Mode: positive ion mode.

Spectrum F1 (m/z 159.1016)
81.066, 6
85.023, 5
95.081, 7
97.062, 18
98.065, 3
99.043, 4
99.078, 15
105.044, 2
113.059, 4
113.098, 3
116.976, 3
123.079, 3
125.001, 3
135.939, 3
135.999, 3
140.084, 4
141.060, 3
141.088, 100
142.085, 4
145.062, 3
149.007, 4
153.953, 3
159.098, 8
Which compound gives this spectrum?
Best ion formula, uncertain: C8H15O3+. This scan alone may not settle the call. Eluted at 64 s.

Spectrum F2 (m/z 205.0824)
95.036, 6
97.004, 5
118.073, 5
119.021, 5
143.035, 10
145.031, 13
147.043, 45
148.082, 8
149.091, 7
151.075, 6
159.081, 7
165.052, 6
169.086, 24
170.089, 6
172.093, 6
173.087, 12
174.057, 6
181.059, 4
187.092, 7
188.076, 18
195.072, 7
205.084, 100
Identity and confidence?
Small ions: 169.086 C9H13O3+, 151.075 C9H11O2+, 149.091 C5H13N2O3+. Eluted at 65 s.

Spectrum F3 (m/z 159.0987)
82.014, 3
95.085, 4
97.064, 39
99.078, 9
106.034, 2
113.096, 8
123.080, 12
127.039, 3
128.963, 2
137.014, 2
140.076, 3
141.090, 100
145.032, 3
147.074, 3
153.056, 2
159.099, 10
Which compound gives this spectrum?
Not annotated. Eluted at 65 s.

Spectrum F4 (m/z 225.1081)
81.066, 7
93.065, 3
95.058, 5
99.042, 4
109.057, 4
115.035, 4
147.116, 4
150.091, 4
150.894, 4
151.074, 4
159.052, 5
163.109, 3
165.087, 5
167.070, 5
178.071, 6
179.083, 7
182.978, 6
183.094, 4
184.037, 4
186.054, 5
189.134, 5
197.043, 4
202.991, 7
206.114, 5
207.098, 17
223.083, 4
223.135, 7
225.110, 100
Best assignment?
Mass differences fit C5H8O4 to 93.065. Eluted at 66 s.

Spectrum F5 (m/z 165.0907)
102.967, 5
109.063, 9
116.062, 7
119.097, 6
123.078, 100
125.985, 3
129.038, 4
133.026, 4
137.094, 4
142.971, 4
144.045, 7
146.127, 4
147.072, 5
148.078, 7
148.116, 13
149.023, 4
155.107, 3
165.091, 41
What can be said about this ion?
C10H13O2+; most likely C10H12O2 as [M+H]+. No structure assigned. Some main peaks are unassigned, so the spectrum may be mixed. Eluted at 73 s.

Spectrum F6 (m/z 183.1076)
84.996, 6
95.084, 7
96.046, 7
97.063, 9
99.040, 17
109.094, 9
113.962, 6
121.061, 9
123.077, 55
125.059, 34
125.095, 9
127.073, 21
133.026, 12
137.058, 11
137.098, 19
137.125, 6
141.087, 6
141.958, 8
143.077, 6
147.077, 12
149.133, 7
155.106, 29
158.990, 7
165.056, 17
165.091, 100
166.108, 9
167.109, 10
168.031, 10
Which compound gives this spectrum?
No confident match or formula. Eluted at 74 s.

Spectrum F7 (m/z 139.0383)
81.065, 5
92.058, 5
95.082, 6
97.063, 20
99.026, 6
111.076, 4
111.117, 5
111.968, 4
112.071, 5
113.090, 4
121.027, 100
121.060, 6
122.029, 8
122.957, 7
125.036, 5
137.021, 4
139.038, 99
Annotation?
[M+H]+ of C7H6O3; best candidate, uncertain: Salicylic acid, O=C(O)c1ccccc1O. This scan alone may not settle the call. Confidence 0.51. Eluted at 74 s.
Candidates for C7H6O3 [M+H]+, with the chance of each: Salicylic acid, O=C(O)c1ccccc1O (51%); 4-oxocyclohexa-1,5-diene-1-carboxylic acid, O=C1C=CC(C(=O)O)=CC1 (3%); something else (46%)
Assigned peaks: 121.027 C7H5O2+ (loss of H2O); 139.038 C7H7O3+ precursor

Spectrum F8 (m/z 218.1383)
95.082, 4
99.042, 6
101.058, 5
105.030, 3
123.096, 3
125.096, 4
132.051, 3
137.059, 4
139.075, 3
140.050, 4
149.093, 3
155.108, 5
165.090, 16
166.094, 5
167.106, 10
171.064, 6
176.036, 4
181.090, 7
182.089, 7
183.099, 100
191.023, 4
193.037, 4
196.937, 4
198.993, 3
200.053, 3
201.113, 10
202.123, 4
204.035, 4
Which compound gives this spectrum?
Ion formula C10H20NO4+; adduct and structure open. Eluted at 75 s.

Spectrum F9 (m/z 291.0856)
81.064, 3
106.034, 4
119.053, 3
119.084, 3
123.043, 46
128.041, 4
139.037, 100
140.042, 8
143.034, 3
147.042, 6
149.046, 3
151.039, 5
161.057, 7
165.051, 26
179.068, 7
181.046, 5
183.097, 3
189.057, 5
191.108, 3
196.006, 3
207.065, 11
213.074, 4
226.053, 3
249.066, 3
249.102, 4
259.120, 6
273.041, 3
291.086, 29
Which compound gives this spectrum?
Ion formula C15H15O6+; adduct and structure open. This scan alone may not settle the call. Some main peaks are unassigned, so the spectrum may be mixed. Eluted at 78 s.

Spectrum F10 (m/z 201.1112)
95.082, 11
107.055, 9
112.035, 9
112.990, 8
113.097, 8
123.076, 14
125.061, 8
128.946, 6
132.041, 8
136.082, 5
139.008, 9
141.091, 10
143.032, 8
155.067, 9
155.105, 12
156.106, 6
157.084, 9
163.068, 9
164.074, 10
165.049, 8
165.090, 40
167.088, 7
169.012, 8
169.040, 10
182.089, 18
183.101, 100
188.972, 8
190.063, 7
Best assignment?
Ion formula C10H17O4+; adduct and structure open. This scan alone may not settle the call. Confidence 0.94. Eluted at 79 s.
Assigned peaks: 141.091 C8H13O2+ (loss of C2H4O2); 143.032 C6H7O4+ (loss of C4H10); 155.105 C9H15O2+ (loss of CH2O2); 157.084 C8H13O3+ (loss of C2H4O); 165.090 C10H13O2+ (loss of 2 H2O); 183.101 C10H15O3+ (loss of H2O)

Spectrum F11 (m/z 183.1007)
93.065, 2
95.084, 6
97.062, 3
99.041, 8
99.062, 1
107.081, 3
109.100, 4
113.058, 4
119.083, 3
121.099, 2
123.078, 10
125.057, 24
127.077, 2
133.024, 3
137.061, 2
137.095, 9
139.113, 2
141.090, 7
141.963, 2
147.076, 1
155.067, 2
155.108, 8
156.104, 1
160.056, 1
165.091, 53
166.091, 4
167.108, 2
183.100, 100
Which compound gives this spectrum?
Best ion formula, uncertain: C10H15O3+. This scan alone may not settle the call. Eluted at 81 s.

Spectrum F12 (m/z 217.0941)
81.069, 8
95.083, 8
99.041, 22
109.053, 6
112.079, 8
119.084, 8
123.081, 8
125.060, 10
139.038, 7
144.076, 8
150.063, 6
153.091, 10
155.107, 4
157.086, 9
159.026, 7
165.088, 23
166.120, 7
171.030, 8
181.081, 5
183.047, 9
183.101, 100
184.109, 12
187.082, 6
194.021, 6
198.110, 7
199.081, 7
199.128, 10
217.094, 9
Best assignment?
Small ions: 157.086 C8H13O3+, 119.084 C9H11+. Eluted at 85 s.

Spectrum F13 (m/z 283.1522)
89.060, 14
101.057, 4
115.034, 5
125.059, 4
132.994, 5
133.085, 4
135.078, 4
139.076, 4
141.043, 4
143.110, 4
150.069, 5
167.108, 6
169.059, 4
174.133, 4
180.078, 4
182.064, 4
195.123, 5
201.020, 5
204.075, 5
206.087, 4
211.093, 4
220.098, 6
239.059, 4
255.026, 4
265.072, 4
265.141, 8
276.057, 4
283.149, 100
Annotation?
Mass differences fit H2O to 265.141. Small ions: 133.085 C6H13O3+, 125.059 C7H9O2+, 89.060 C4H9O2+. Eluted at 87 s.

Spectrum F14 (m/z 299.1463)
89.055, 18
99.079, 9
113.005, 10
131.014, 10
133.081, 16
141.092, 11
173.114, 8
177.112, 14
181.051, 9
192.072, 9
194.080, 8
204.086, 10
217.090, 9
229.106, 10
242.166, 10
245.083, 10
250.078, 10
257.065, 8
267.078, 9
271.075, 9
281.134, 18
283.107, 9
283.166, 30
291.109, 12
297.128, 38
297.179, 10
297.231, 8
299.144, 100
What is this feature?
Mass differences fit H2O to 281.134. Eluted at 88 s.

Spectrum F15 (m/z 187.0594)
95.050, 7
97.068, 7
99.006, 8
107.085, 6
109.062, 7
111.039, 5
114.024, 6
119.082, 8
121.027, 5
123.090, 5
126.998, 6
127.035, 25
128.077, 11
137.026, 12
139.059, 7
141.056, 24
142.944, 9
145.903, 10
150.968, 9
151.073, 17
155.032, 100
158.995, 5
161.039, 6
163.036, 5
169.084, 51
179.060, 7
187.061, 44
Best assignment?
Ion formula C8H11O5+; adduct and structure open. This scan alone may not settle the call. Some main peaks are unassigned, so the spectrum may be mixed. Eluted at 91 s.

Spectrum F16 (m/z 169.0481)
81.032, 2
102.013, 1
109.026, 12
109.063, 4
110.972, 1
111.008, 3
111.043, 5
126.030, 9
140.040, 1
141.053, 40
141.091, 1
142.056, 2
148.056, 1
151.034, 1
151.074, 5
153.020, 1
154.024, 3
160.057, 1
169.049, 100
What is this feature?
Mass differences fit CO to 141.053, C2H4O2 to 109.026. Eluted at 93 s.

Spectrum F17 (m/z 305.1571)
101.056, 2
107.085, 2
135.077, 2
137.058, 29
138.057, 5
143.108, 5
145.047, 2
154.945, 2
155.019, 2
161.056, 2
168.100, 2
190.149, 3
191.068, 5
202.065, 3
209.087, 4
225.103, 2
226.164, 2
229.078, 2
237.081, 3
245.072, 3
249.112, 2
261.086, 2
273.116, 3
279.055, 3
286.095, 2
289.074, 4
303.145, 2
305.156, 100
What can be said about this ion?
Ion formula C12H26NaO7+; adduct and structure open. Another ion of the same compound would help confirm this. Eluted at 95 s.

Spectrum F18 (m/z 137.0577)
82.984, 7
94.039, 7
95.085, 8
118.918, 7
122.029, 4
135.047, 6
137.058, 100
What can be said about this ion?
Best ion formula, uncertain: C6H10NaO2+. This scan alone may not settle the call. Eluted at 98 s.

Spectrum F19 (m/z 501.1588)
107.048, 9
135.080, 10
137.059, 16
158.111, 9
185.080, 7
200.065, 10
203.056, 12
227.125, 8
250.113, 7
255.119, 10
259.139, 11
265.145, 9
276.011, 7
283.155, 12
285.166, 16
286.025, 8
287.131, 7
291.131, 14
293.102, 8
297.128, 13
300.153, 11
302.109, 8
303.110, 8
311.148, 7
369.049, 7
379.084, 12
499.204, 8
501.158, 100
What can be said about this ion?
Best ion formula, uncertain: C20H30NaO13+. This scan alone may not settle the call. Eluted at 102 s.
